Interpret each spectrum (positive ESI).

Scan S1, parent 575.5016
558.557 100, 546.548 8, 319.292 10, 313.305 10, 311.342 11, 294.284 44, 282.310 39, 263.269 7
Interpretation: The ion is C37H67O4+. This scan alone may not settle the call. Much of the strong signal is not assigned to this ion. RT 22.3 min.

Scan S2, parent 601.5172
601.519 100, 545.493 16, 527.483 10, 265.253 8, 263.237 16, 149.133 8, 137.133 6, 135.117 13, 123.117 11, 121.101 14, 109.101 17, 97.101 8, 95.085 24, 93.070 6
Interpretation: Best ion formula, uncertain: C39H69O4+. Estimated probability 0.85. RT 22.3 min.
Peaks: 93.070 C7H9+; 95.085 C7H11+; 97.101 C7H13+; 109.101 C8H13+; 121.101 C9H13+; 123.117 C9H15+; 135.117 C10H15+; 137.133 C10H17+; 149.133 C11H17+; 263.237 C18H31O+; 265.253 C18H33O+; 527.483 C36H63O2+ (C3H6O2 lost); 545.493 C36H65O3+ (C3H4O lost); 601.519 precursor

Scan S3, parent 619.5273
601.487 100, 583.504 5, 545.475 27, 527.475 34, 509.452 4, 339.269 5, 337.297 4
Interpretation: The ion is C39H71O5+. This scan alone may not settle the call. Much of the strong signal is not assigned to this ion. RT 22.4 min.

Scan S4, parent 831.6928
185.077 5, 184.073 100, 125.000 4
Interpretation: C47H96N2O7P+; most likely C47H95N2O7P as [M+H]+. No structure assigned. Estimated probability 0.85. RT 22.4 min.
Peaks: 125.000 C2H6O4P+; 184.073 C5H15NO4P+

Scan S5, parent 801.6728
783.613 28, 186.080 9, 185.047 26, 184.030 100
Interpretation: Probably SM 41:2;O2, C46H91N2O6P, as [M+H]+. What was isolated is the M+2 isotope of that ion. Estimated probability 0.77. RT 22.4 min.

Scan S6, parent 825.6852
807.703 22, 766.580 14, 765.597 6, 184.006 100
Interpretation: Probably SM 43:3;O2, C48H93N2O6P, as [M+H]+. This scan alone may not settle the call. Estimated probability 0.81. RT 22.6 min.

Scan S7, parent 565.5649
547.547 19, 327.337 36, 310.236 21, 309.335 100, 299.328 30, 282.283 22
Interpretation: The ion is C36H73N2O2+. This scan alone may not settle the call. Much of the strong signal is not assigned to this ion. RT 22.6 min.

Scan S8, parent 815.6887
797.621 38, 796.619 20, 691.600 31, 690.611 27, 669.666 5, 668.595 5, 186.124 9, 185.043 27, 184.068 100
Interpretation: Best ion formula, uncertain: C47H94N2O6P+. What was isolated is the M+2 isotope of that ion. RT 22.8 min.

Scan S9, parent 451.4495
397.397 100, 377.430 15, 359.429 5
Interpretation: Best ion formula, uncertain: C30H59O2+. Another ion of the same compound would help confirm this. Much of the strong signal is not assigned to this ion. RT 22.9 min.

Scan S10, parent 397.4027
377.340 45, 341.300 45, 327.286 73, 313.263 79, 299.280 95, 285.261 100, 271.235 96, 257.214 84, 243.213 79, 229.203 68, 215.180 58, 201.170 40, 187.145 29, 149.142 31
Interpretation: Best ion formula, uncertain: C26H53O2+. Much of the strong signal is not assigned to this ion. RT 22.9 min.

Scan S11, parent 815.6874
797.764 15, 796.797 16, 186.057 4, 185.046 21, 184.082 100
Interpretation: Best ion formula, uncertain: C47H94N2O6P+. What was isolated is the M+2 isotope of that ion. RT 23.0 min.

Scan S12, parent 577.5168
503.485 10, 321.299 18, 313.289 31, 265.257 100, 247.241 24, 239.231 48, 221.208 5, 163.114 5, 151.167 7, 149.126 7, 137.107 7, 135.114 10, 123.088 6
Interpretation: Best ion formula, uncertain: C37H69O4+. This scan alone may not settle the call. RT 23.1 min.

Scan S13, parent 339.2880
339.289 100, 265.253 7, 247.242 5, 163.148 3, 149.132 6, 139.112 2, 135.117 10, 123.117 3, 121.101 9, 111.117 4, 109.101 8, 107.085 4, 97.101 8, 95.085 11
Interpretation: C21H39O3+; most likely C21H40O4 as [M+H-H2O]+. No structure assigned. Estimated probability 0.84. RT 23.1 min.
Peaks: 95.085 C7H11+; 97.101 C7H13+; 107.085 C8H11+; 109.101 C8H13+; 111.117 C8H15+; 121.101 C9H13+; 123.117 C9H15+; 135.117 C10H15+; 139.112 C9H15O+; 149.132 C11H17+; 163.148 C12H19+; 247.242 C18H31+ (C3H8O3 lost); 265.253 C18H33O+ (C3H6O2 lost); 339.289 precursor

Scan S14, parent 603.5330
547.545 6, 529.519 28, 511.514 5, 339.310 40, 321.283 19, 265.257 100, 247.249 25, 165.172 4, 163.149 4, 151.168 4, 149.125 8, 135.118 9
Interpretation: The ion is C39H71O4+. This scan alone may not settle the call. Much of the strong signal is not assigned to this ion. RT 23.2 min.

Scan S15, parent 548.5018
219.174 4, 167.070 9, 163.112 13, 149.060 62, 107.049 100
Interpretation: [M+NH4]+ of C35H62O3; probably Irganox 1076, CCCCCCCCCCCCCCCCCCOC(=O)CCc1cc(C(C)(C)C)c(O)c(C(C)(C)C)c1 or a near isomer. Class: Fatty Acyls. Estimated probability 0.81. RT 23.2 min.
Peaks: 107.049 C7H7O+; 149.060 C9H9O2+; 163.112 C11H15O+; 167.070 C9H11O3+; 219.174 C15H23O+
Ranked candidates for C35H62O3 [M+NH4]+: Irganox 1076, CCCCCCCCCCCCCCCCCCOC(=O)CCc1cc(C(C)(C)C)c(O)c(C(C)(C)C)c1 (0.81); not listed (0.19)

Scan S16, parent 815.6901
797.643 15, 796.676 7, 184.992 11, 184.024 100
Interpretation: Best ion formula, uncertain: C47H94N2O6P+. What was isolated is the M+2 isotope of that ion. RT 23.3 min.

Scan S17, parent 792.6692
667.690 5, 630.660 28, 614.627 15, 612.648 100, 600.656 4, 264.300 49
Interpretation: The ion is C48H90NO7+. This scan alone may not settle the call. RT 23.3 min.

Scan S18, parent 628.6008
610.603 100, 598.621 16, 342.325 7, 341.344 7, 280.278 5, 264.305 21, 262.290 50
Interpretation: The ion is C42H78NO2+. This scan alone may not settle the call. Much of the strong signal is not assigned to this ion. RT 23.5 min.

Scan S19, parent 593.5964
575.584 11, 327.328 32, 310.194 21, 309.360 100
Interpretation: Best ion formula, uncertain: C38H77N2O2+. This scan alone may not settle the call. Much of the strong signal is not assigned to this ion. RT 23.7 min.

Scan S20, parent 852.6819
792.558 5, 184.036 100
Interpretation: Best ion formula, uncertain: C50H95NO7P+. This scan alone may not settle the call. RT 23.8 min.

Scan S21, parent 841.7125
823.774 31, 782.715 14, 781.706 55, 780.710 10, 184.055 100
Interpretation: The ion is C49H98N2O6P+. This scan alone may not settle the call. Much of the strong signal is not assigned to this ion. RT 24.0 min.

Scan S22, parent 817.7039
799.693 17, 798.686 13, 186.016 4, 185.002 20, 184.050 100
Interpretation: Best ion formula, uncertain: C47H96N2O6P+. What was isolated is the M+2 isotope of that ion. Estimated probability 0.75. RT 24.0 min.

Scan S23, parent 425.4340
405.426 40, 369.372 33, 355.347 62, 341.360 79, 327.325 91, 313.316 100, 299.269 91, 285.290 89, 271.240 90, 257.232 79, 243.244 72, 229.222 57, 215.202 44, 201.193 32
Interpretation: Best ion formula, uncertain: C28H57O2+. Much of the strong signal is not assigned to this ion. RT 24.1 min.

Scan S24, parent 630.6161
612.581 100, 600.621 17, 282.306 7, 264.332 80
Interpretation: Tentatively the lipid Cer 42:2;O2 (C42H81NO3, [M+H-H2O]+). This scan alone may not settle the call. Estimated probability 0.63. RT 24.3 min.
Peaks: 612.581 C42H76O2+•

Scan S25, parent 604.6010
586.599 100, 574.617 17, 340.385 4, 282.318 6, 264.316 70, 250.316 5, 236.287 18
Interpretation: The ion is C40H78NO2+. This scan alone may not settle the call. Much of the strong signal is not assigned to this ion. RT 24.3 min.

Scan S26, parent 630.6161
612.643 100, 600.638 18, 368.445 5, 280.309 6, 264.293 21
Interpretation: Best ion formula, uncertain: C42H80NO2+. This scan alone may not settle the call. Much of the strong signal is not assigned to this ion. RT 24.4 min.

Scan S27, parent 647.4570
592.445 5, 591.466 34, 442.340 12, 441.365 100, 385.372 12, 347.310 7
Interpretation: Tentatively Irgafos 168, CC(C)(C)c1ccc(OP(Oc2ccc(C(C)(C)C)cc2C(C)(C)C)Oc2ccc(C(C)(C)C)cc2C(C)(C)C)c(C(C)(C)C)c1 (C42H63O3P, [M+H]+). Class: Benzene and substituted derivatives. This scan alone may not settle the call. Estimated probability 0.53. RT 24.5 min.
Ranked candidates for C42H63O3P [M+H]+: Irgafos 168, CC(C)(C)c1ccc(OP(Oc2ccc(C(C)(C)C)cc2C(C)(C)C)Oc2ccc(C(C)(C)C)cc2C(C)(C)C)c(C(C)(C)C)c1 (0.53); tris(3,5-ditert-butylphenyl) phosphite, CC(C)(C)c1cc(OP(Oc2cc(C(C)(C)C)cc(C(C)(C)C)c2)Oc2cc(C(C)(C)C)cc(C(C)(C)C)c2)cc(C(C)(C)C)c1 (0.03); not listed (0.44)

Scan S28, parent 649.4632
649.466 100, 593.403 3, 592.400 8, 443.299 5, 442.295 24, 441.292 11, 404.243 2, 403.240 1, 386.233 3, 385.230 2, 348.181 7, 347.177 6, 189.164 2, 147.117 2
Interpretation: Best ion formula, uncertain: C42H64O3P+. What was isolated is the M+2 isotope of that ion. RT 24.5 min.

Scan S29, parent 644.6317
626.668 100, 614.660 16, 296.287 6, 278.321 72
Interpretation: The ion is C43H82NO2+. This scan alone may not settle the call. Much of the strong signal is not assigned to this ion. RT 24.5 min.

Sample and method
Species: Homo sapiens
Sample metadata: extract: modified Folch chloroform/methanol; material: plasma; method: LC-MS positive mode, Orbitrap Velos, CSH column
Data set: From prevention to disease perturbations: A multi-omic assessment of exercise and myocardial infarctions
